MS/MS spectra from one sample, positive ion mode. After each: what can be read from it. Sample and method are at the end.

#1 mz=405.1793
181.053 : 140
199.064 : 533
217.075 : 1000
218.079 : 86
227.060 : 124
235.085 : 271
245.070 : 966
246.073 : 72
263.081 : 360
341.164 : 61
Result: Tentative formulas, best first: C19H25N4O6+ (score 0.17, explains 100%). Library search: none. Retention time: 0.9 min.

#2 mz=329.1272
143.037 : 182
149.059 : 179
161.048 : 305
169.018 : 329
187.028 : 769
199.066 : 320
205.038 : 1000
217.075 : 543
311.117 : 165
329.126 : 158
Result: Reads as metal adduct ion. Estimated probability 0.60. Retention time: 1.0 min.

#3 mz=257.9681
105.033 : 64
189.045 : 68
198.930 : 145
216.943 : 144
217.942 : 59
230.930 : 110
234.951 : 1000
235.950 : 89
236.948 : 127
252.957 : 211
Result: Reads as inorganic or metal-containing ion. Estimated probability 0.80. Retention time: 1.2 min.

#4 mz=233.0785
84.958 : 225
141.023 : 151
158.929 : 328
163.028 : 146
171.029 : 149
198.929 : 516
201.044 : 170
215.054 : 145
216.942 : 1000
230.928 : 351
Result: Reads as inorganic or metal-containing ion. This scan alone may not settle the call. Estimated probability 0.78. Retention time: 1.3 min.

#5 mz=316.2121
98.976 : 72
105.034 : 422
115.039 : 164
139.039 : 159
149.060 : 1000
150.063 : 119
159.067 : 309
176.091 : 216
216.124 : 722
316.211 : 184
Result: [M+H]+ of C16H29NO5; a weak lead is COC(=O)CCC(=O)OCCN1C(C)(C)CC(O)CC1(C)C or something close to it. Estimated probability 0.52. Retention time: 1.4 min.
Assigned peaks: 316.211: C16H30NO5+ precursor; 216.124: C10H18NO4+; 176.091: C7H14NO4+; 159.067: C7H11O4+; 149.060: C9H9O2+; 139.039: C7H7O3+; 115.039: C5H7O3+; 105.034: C7H5O+
Chance of each structure for C16H29NO5 [M+H]+: COC(=O)CCC(=O)OCCN1C(C)(C)CC(O)CC1(C)C (41%); C=C(CC(=O)OC)OOCCN1C(C)(C)CC(O)CC1(C)C (7%); COC(=O)CCC(=O)OCCN1C(C)(C)CCC(O)C1(C)C (5%); something else (47%)

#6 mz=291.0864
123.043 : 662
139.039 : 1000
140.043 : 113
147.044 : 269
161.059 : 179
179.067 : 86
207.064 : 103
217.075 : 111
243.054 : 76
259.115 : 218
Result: [M+H]+ of C15H14O6, probably epicatechin, Oc1cc(O)c2c(c1)OC(c1ccc(O)c(O)c1)C(O)C2. Likely class: Flavonoids. Estimated probability 0.77. Retention time: 1.5 min.
Assigned peaks: 207.064: C11H11O4+ (C4H4O2 lost); 161.059: C10H9O2+; 147.044: C9H7O2+; 139.039: C7H7O3+; 123.043: C7H7O2+
Chance of each structure for C15H14O6 [M+H]+: epicatechin, Oc1cc(O)c2c(c1)OC(c1ccc(O)c(O)c1)C(O)C2 (77%); something else (23%)

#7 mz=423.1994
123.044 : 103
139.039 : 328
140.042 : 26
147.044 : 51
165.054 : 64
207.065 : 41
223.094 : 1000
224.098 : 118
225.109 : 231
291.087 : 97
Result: Ion formula probably C20H32NaO8+. Likely class: Macrolides and analogues. Estimated probability 0.86. Retention time: 1.5 min.
Assigned peaks: 291.087: C13H16NaO6+; 225.109: C10H18NaO4+; 223.094: C10H16NaO4+; 147.044: C9H7O2+; 139.039: C7H7O3+; 123.044: C7H7O2+

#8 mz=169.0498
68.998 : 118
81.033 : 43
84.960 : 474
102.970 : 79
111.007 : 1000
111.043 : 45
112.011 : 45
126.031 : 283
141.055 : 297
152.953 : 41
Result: Tentatively 2,6-Dimethoxyquinone, COC1=CC(=O)C=C(OC)C1=O (C8H8O4, [M+H]+). Likely class: Organooxygen compounds. Estimated probability 0.59. Retention time: 1.6 min.
Assigned peaks: 141.055: C7H9O3+ (CO lost); 111.043: C6H7O2+ (C2H2O2 lost); 111.007: C5H3O3+ (C3H6O lost); 81.033: C5H5O+ (C3H4O3 lost); 68.998: C3HO2+
Chance of each structure for C8H8O4 [M+H]+: 2,6-Dimethoxyquinone, COC1=CC(=O)C=C(OC)C1=O (59%); 2,5-Dimethoxy-1,4-benzoquinone, COC1=CC(=O)C(OC)=CC1=O (14%); 4,5-dimethoxycyclohexa-3,5-diene-1,2-dione, COC1=CC(=O)C(=O)C=C1OC (5%); 3,5-dimethoxycyclohexa-3,5-diene-1,2-dione, COC1=CC(=O)C(=O)C(OC)=C1 (4%); something else (18%)

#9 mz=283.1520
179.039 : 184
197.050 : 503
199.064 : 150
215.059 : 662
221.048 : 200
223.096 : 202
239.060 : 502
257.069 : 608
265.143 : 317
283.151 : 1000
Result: Ion formula probably C13H24NaO5+. Some main peaks are unassigned, so the spectrum may be mixed. Retention time: 1.6 min.

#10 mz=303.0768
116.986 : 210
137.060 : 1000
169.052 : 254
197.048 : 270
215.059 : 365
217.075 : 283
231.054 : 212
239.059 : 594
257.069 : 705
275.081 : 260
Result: Losses from the precursor: CO to 275.081, CH2O2 + H2O to 239.059, C3H2O3 to 217.075. Tentative formulas, best first: C10H15N4O5S+ (score 0.29, explains 92%). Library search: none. Retention time: 1.6 min.

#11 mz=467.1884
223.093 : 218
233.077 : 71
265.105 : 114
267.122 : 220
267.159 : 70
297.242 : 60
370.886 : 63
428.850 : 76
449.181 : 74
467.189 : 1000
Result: Losses from the precursor: H2O to 449.181. No formula scored well. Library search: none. Retention time: 1.7 min.

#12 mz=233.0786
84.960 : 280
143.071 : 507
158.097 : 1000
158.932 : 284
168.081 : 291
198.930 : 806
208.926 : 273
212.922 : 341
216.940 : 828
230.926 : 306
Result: Ion formula C11H14NaO4+; adduct and structure open. This ion alone may not settle the call. Some main peaks are unassigned, so the spectrum may be mixed. Retention time: 1.8 min.

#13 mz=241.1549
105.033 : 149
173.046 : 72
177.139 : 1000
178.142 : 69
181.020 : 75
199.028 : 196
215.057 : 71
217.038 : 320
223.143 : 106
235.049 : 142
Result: Losses from the precursor: H2O to 223.143, CH2O2 + H2O to 177.139. No formula scored well. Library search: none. Retention time: 2.0 min.

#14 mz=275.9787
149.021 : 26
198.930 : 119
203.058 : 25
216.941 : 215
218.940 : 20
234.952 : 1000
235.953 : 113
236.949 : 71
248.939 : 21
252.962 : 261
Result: Reads as inorganic or metal-containing ion. Estimated probability 0.80. Retention time: 2.2 min.

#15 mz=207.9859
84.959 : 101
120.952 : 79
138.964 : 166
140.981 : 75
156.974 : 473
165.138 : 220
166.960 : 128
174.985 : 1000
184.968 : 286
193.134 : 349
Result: Reads as inorganic or metal-containing ion. Estimated probability 0.80. Retention time: 2.2 min.

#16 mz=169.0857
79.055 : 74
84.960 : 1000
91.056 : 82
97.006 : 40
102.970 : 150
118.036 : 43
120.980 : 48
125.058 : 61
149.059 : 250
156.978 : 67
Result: Ion formula probably C9H13O3+. Some main peaks are unassigned, so the spectrum may be mixed. Retention time: 2.2 min.

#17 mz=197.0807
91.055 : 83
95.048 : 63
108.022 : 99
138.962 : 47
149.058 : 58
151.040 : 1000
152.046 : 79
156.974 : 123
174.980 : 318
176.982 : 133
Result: Ion formula probably C10H13O4+. Estimated probability 0.64. Retention time: 2.3 min.
Assigned peaks: 151.040: C8H7O3+ (C2H6O lost); 149.058: C9H9O2+ (CH4O2 lost); 95.048: C6H7O+; 91.055: C7H7+
Chance of each structure for C10H12O4 [M+H]+: Ethyl vanillate, CCOC(=O)c1ccc(O)c(OC)c1 (29%); something else (71%)

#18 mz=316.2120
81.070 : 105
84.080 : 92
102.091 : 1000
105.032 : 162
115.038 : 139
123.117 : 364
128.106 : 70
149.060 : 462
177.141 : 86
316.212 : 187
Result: C16H30NO5+; most likely C16H29NO5 as [M+H]+. No structure assigned. Likely class: Fatty Acyls. Estimated probability 0.86. Retention time: 2.3 min.
Assigned peaks: 316.212: C16H30NO5+ precursor; 149.060: C9H9O2+; 128.106: C7H14NO+; 123.117: C9H15+; 115.038: C5H7O3+; 105.032: C7H5O+; 102.091: C5H12NO+; 84.080: C5H10N+; 81.070: C6H9+
Chance of each structure for C16H29NO5 [M+H]+: COC(=O)CCC(=O)OCCN1C(C)(C)CC(O)CC1(C)C (21%); COC(=O)CCC(=O)OC1CC(C)(C)N(CCO)C(C)(C)C1 (in silico) (6%); something else (73%)

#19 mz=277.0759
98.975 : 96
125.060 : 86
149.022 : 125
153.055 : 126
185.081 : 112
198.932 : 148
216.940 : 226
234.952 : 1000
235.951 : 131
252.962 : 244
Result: Ion formula C12H13N4O2S+; adduct and structure open. This scan alone may not settle the call. Some main peaks are unassigned, so the spectrum may be mixed. Retention time: 2.4 min.

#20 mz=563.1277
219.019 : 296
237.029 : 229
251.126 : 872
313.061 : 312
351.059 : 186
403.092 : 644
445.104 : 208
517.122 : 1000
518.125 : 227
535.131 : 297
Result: Losses from the precursor: CO to 535.131, CH2O2 to 517.122. No formula scored well. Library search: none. Retention time: 2.5 min.

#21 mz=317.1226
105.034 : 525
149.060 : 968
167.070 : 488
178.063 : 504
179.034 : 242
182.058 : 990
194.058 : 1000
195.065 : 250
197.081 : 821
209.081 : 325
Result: C14H21O8+; most likely C14H20O8 as [M+H]+. No structure assigned. This scan alone may not settle the call. Estimated probability 0.85. Retention time: 2.5 min.
Assigned peaks: 209.081: C11H13O4+; 197.081: C10H13O4+; 195.065: C10H11O4+; 167.070: C9H11O3+; 149.060: C9H9O2+; 105.034: C7H5O+

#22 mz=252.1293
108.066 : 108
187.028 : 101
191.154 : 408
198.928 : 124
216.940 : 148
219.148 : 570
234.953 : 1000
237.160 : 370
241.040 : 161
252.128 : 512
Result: Reads as inorganic or metal-containing ion. This scan alone may not settle the call. Estimated probability 0.78. Retention time: 2.5 min.

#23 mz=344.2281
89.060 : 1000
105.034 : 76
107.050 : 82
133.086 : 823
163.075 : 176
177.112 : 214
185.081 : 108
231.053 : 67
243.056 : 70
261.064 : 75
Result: [M+NH4]+ of C14H30O8, probably heptaethylene glycol, OCCOCCOCCOCCOCCOCCOCCO. Estimated probability 0.71. Retention time: 2.6 min.
Assigned peaks: 185.081: C9H13O4+; 177.112: C8H17O4+ (piece *CCOCCOCCOCCO); 163.075: C10H11O2+; 133.086: C6H13O3+ (piece *CCOCCOCCO); 107.050: C7H7O+; 105.034: C7H5O+; 89.060: C4H9O2+ (piece *CCOCCO)
Chance of each structure for C14H30O8 [M+NH4]+: heptaethylene glycol, OCCOCCOCCOCCOCCOCCOCCO (71%); something else (29%)

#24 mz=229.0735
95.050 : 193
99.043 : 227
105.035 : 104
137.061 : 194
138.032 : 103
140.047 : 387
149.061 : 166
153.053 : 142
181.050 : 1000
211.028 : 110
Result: Tentative formulas, best first: C10H13O6+ (score 0.18, explains 73%); C11H9N4O2+ (score 0.08, explains 72%). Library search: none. Retention time: 2.6 min.

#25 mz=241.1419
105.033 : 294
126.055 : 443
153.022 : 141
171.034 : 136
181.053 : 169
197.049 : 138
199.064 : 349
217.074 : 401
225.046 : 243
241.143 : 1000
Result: No formula scored well. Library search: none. Retention time: 2.6 min.

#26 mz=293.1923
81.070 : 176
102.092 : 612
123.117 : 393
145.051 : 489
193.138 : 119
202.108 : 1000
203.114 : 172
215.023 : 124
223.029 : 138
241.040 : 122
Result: No formula scored well. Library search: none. Retention time: 2.6 min.

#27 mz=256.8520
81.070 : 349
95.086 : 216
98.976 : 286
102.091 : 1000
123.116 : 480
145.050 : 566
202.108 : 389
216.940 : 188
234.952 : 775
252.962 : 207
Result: No formula scored well. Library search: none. Retention time: 2.7 min.

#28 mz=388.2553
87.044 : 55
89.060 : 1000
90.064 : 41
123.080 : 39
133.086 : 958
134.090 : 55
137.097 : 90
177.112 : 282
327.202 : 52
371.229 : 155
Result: [M+NH4]+ of C16H34O9, probably Octaethylene glycol, OCCOCCOCCOCCOCCOCCOCCOCCO. Estimated probability 0.87. Retention time: 2.8 min.
Assigned peaks: 371.229: C16H35O9+ (NH3 lost); 327.202: C14H31O8+ (piece *OCCOCCOCCOCCOCCOCCOCCO); 177.112: C8H17O4+ (piece *CCOCCOCCOCCO); 137.097: C9H13O+; 133.086: C6H13O3+ (piece *CCOCCOCCO); 89.060: C4H9O2+ (piece *CCOCCO); 87.044: C4H7O2+
Chance of each structure for C16H34O9 [M+NH4]+: Octaethylene glycol, OCCOCCOCCOCCOCCOCCOCCOCCO (87%); something else (13%)

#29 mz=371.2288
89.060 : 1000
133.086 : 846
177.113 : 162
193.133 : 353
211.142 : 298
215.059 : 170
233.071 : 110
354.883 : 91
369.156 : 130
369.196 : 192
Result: Ion formula probably C16H35O9+. Estimated probability 0.58. Retention time: 2.8 min.
Assigned peaks: 177.113: C8H17O4+; 133.086: C6H13O3+; 89.060: C4H9O2+

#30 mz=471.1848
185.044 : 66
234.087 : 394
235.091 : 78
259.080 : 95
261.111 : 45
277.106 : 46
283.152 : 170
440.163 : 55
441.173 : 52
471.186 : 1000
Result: C20H32NaO11+; most likely C20H32O11 as [M+Na]+. No structure assigned. This scan alone may not settle the call. Estimated probability 0.93. Retention time: 2.8 min.
Assigned peaks: 471.186: C20H32NaO11+ precursor; 441.173: C19H30NaO10+ (CH2O lost); 277.106: C13H18NaO5+; 261.111: C13H18NaO4+
Chance of each structure for C20H32O11 [M+Na]+: COc1cc(CCCO)cc(OC)c1OC(CO)COC1OC(CO)C(O)C(O)C1O (in silico) (15%); COc1cc(OC(CO)COC2OC(CO)C(O)C(O)C2O)c(OC)cc1CCCO (8%); something else (77%)

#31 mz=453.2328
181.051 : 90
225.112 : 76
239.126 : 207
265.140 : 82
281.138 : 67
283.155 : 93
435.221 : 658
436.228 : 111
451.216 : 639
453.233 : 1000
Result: Losses from the precursor: H2O to 435.221. Tentative formulas, best first: C21H33N4O7+ (score 0.09, explains 90%). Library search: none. Retention time: 2.9 min.

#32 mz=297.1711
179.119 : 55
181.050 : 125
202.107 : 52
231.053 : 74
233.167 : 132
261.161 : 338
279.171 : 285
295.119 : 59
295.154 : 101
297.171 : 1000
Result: No formula scored well. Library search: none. Retention time: 2.9 min.

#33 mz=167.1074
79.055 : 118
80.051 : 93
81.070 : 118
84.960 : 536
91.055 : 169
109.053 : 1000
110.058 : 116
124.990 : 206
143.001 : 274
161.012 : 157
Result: Ion formula probably C10H15O2+. Some main peaks are unassigned, so the spectrum may be mixed. Retention time: 2.9 min.

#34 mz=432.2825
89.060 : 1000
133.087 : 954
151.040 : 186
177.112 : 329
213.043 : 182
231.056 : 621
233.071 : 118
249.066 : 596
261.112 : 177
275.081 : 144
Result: [M+NH4]+ of C18H38O10, probably Nonaethylene glycol, OCCOCCOCCOCCOCCOCCOCCOCCOCCO. Likely class: Organooxygen compounds. Estimated probability 0.80. Retention time: 3.0 min.
Assigned peaks: 177.112: C8H17O4+ (piece *CCOCCOCCOCCO); 151.040: C8H7O3+; 133.087: C6H13O3+ (piece *CCOCCOCCO); 89.060: C4H9O2+ (piece *CCOCCO)
Chance of each structure for C18H38O10 [M+NH4]+: Nonaethylene glycol, OCCOCCOCCOCCOCCOCCOCCOCCOCCO (80%); something else (20%)

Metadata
Species: Homo sapiens
Mass spectrometer: impact
Clinical group: healthy
Method: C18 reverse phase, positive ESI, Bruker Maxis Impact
Material: feces
Extract: methanol-water (1:1)
Project: SEED Grants - - Fecal
